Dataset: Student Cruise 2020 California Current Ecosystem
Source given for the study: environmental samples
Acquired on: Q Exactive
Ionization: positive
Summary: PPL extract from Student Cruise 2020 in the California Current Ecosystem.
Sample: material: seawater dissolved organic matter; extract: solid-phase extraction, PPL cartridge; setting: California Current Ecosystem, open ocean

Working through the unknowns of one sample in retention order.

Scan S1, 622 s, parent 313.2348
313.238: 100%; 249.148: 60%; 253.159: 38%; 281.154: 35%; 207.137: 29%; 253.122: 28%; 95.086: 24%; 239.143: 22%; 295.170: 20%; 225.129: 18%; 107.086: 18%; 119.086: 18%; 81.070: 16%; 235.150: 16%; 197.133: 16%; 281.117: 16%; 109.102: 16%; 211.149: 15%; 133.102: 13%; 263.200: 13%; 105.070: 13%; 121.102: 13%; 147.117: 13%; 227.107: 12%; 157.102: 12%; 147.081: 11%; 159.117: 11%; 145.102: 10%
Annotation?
By mass alone: 109.102 C8H13+, 107.086 C8H11+, 105.070 C8H9+, 95.086 C7H11+, 81.070 C6H9+.

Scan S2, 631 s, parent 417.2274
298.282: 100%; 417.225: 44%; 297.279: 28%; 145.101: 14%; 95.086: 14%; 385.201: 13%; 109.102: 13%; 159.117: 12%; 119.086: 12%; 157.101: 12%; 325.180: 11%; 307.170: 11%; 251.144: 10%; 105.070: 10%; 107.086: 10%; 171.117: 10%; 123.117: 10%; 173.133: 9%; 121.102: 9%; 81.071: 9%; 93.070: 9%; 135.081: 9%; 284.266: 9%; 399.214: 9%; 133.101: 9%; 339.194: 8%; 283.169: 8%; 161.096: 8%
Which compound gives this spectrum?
Tentative composition C24H33O6+.

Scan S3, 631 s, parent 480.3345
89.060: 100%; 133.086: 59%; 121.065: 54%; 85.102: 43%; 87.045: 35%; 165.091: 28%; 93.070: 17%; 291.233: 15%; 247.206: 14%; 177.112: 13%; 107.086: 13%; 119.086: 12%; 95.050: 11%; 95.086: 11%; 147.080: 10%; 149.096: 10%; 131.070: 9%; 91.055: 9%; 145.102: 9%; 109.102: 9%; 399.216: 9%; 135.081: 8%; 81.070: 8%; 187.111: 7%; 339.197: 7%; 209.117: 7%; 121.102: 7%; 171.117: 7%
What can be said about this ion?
By mass alone: 171.117 C13H15+, 149.096 C10H13O+, 147.080 C10H11O+, 145.102 C11H13+, 135.081 C9H11O+, 133.086 C6H13O3+, 121.102 C9H13+, 121.065 C8H9O+, 119.086 C9H11+, 109.102 C8H13+, 107.086 C8H11+, 95.086 C7H11+, 95.050 C6H7O+, 93.070 C7H9+, 91.055 C7H7+, 89.060 C4H9O2+, 87.045 C4H7O2+, 85.102 C6H13+, 81.070 C6H9+. Tentative formulas, best first: C24H50NO6S+ (90% of fragment height).
